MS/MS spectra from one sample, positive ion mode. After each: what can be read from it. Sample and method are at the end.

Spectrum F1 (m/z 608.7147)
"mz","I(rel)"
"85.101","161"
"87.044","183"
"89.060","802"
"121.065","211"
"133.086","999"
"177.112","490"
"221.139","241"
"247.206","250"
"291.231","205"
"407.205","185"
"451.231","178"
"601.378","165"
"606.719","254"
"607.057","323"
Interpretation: Fragments with one fitting formula: 121.065 C8H9O+, 89.060 C4H9O2+, 87.044 C4H7O2+, 85.101 C6H13+. Elutes at 6.1 min.

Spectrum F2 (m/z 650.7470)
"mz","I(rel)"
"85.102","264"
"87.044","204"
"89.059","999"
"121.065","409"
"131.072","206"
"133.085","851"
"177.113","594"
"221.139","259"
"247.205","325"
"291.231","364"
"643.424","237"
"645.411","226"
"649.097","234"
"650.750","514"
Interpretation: Fragments with one fitting formula: 89.059 C4H9O2+, 87.044 C4H7O2+. Elutes at 6.1 min.

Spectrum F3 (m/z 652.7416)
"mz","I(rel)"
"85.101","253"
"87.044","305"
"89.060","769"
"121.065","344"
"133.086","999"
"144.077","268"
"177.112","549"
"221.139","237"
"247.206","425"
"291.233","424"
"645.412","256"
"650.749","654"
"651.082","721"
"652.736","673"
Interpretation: Fragments with one fitting formula: 89.060 C4H9O2+, 87.044 C4H7O2+, 85.101 C6H13+. Elutes at 6.1 min.

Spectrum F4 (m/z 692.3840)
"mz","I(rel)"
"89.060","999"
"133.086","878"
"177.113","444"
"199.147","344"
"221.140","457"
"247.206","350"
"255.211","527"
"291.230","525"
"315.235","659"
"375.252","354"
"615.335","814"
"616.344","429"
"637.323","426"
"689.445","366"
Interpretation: Ion formula probably C33H58NO14+. Elutes at 6.1 min.

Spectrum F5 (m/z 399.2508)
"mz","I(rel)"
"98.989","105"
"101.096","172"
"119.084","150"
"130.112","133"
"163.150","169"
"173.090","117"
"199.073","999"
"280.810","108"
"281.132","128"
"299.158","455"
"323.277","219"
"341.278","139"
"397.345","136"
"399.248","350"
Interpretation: [M+H]+ of C18H39O7P; best candidate, uncertain: Tri(butoxyethyl)phosphate, CCCCOCCOP(=O)(OCCOCCCC)OCCOCCCC. Elutes at 6.1 min.

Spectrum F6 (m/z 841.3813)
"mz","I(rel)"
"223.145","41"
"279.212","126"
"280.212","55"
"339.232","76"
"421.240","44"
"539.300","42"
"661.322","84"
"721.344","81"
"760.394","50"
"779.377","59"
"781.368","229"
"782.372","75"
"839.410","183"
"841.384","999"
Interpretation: Ion formula probably C39H62NaO18+. Another ion of the same compound would help confirm this. Elutes at 6.0 min.

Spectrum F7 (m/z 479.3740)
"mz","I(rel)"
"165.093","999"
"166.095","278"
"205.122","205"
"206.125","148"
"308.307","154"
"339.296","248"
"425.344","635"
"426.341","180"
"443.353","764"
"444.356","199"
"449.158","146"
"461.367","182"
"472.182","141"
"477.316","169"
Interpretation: Neutral losses: 2 H2O to 443.353. The ion is C29H51O5+. Elutes at 6.0 min.

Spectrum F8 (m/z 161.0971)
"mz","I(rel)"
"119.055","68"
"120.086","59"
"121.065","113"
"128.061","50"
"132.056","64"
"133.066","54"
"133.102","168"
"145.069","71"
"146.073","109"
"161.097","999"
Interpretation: Neutral losses: C2H4 to 133.066. The ion is C11H13O+. A better scan would help confirm this. Elutes at 6.1 min.

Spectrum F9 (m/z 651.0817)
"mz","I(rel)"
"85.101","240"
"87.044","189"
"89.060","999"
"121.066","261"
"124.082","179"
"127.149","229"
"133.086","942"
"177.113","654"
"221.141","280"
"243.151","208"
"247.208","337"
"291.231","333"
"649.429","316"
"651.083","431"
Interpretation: Fragments with one fitting formula: 89.060 C4H9O2+, 87.044 C4H7O2+, 85.101 C6H13+. Elutes at 6.1 min.

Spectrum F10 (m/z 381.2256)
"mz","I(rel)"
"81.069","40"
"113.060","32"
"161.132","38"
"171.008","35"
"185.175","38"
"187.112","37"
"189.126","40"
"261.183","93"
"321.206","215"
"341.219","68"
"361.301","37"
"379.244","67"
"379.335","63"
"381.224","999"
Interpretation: Ion formula probably C19H34NaO6+. A better scan would help confirm this. Elutes at 6.1 min.

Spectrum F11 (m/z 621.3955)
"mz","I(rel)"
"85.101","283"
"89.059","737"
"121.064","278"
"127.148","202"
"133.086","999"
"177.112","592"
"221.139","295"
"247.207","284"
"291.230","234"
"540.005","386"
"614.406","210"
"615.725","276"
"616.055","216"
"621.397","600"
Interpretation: Fragments with one fitting formula: 127.148 C9H19+, 89.059 C4H9O2+, 85.101 C6H13+. Formula candidates: C30H57N2O11+, score 0.09. Elutes at 6.1 min.

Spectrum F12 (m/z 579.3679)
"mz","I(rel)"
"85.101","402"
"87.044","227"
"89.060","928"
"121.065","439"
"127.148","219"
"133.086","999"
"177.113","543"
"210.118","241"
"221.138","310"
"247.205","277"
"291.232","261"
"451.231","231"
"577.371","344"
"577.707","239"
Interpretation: Fragments with one fitting formula: 127.148 C9H19+, 121.065 C8H9O+, 89.060 C4H9O2+, 87.044 C4H7O2+, 85.101 C6H13+. Elutes at 6.2 min.

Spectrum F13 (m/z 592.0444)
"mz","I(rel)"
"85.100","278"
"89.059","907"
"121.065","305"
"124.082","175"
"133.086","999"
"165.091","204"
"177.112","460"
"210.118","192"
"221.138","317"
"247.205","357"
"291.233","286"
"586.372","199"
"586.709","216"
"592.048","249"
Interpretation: Fragments with one fitting formula: 121.065 C8H9O+, 89.059 C4H9O2+, 85.100 C6H13+. Elutes at 6.1 min.

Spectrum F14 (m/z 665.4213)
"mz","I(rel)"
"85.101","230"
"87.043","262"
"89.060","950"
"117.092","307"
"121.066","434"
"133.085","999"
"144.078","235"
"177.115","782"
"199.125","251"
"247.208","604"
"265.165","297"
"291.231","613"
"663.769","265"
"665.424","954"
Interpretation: Fragments with one fitting formula: 89.060 C4H9O2+, 87.043 C4H7O2+, 85.101 C6H13+. Elutes at 6.1 min.

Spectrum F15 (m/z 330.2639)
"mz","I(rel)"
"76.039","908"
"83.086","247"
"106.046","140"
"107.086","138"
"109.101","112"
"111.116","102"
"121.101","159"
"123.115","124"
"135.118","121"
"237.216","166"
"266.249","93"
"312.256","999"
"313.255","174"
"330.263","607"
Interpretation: The ion is C18H36NO4+. A better scan would help confirm this. Elutes at 6.0 min.

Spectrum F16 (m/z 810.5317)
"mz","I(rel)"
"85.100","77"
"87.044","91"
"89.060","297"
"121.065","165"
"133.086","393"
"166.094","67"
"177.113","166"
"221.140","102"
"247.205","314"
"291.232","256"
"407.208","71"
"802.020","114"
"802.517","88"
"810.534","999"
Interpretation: Fragments with one fitting formula: 121.065 C8H9O+, 89.060 C4H9O2+, 87.044 C4H7O2+, 85.100 C6H13+. Elutes at 6.2 min.

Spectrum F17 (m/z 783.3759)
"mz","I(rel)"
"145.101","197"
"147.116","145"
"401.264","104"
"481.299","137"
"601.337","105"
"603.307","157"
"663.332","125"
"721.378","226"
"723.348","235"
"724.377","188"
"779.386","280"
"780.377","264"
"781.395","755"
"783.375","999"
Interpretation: Fragments with one fitting formula: 147.116 C11H15+, 145.101 C11H13+. Elutes at 6.0 min.

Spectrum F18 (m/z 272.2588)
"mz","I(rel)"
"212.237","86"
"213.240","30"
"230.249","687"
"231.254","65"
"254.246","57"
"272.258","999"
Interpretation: Neutral losses: C2H2O to 230.249, C2H4O2 to 212.237. The ion is C16H34NO2+. A better scan would help confirm this. Elutes at 6.0 min.

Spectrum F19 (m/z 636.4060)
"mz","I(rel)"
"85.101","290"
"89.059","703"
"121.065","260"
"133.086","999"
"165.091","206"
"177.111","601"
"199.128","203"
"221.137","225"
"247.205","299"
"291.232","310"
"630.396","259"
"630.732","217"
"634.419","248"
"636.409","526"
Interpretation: Fragments with one fitting formula: 165.091 C10H13O2+, 89.059 C4H9O2+, 85.101 C6H13+. Elutes at 6.1 min.

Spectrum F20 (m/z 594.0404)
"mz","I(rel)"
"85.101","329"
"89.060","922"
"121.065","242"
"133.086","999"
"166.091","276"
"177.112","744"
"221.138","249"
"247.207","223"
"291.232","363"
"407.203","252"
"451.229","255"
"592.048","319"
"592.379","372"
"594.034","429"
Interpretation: Fragments with one fitting formula: 121.065 C8H9O+, 89.060 C4H9O2+, 85.101 C6H13+. Elutes at 6.2 min.

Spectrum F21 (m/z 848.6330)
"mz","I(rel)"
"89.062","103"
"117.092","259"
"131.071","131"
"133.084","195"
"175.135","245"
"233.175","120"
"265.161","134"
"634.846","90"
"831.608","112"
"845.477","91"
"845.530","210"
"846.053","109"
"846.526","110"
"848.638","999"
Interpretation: Neutral losses: NH3 to 831.608. Fragments with one fitting formula: 131.071 C6H11O3+. Elutes at 6.1 min.

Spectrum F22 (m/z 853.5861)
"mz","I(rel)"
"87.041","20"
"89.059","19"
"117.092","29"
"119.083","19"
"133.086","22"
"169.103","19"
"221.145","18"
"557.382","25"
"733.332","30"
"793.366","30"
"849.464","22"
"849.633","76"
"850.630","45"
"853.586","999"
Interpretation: Ion formula probably C42H86NaO15+. Another ion of the same compound would help confirm this. Elutes at 6.1 min.

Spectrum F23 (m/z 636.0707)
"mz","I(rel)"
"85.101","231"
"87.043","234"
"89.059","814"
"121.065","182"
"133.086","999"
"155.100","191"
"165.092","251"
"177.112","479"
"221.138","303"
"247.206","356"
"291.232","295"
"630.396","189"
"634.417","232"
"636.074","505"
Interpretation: Fragments with one fitting formula: 121.065 C8H9O+, 89.059 C4H9O2+, 85.101 C6H13+. Elutes at 6.1 min.

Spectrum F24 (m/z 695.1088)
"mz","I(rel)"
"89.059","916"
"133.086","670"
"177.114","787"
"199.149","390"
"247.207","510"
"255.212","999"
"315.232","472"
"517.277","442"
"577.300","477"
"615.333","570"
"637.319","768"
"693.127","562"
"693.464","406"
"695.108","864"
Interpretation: Fragments with one fitting formula: 89.059 C4H9O2+. Elutes at 6.1 min.

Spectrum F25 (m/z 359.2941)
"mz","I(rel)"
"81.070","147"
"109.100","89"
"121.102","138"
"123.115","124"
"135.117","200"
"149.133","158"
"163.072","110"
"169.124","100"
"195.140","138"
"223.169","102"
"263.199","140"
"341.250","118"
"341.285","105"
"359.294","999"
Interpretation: Neutral losses: H2O to 341.285. The ion is C24H39O2+. Elutes at 6.1 min.

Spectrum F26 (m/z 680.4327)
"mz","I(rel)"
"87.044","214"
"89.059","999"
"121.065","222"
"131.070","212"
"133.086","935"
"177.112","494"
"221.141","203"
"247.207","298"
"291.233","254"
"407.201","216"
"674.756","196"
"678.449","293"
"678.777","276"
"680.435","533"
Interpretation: Fragments with one fitting formula: 89.059 C4H9O2+, 87.044 C4H7O2+. Elutes at 6.1 min.

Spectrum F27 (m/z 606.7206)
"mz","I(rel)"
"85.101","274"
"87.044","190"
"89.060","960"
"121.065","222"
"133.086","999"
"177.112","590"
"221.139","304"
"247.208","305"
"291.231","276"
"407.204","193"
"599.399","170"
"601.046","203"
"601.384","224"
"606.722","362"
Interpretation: Fragments with one fitting formula: 121.065 C8H9O+, 89.060 C4H9O2+, 87.044 C4H7O2+, 85.101 C6H13+. Elutes at 6.1 min.

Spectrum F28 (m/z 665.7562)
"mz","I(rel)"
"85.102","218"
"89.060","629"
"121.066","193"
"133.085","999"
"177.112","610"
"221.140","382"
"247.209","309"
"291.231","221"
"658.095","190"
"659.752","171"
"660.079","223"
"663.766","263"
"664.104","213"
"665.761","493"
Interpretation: Fragments with one fitting formula: 89.060 C4H9O2+, 85.102 C6H13+. Elutes at 6.1 min.

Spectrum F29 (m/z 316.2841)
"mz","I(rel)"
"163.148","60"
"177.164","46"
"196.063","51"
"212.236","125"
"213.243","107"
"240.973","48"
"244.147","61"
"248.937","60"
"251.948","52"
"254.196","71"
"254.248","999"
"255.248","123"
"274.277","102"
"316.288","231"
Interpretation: Ion formula probably C18H38NO3+. Elutes at 6.0 min.
Possible structures for C18H37NO3 [M+H]+ (probability): 0.20 N-[2-(2-hydroxyethoxy)ethyl]tetradecanamide, CCCCCCCCCCCCCC(=O)NCCOCCO | 0.80 other

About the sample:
Species: Homo sapiens
Acquired on: maXis impact HD
Preparation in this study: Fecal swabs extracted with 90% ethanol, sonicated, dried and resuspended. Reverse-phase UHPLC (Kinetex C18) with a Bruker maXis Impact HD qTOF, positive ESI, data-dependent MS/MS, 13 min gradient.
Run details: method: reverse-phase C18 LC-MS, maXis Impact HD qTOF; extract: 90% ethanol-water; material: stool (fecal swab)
Project: American Gut Phase 1 - Metabolomics
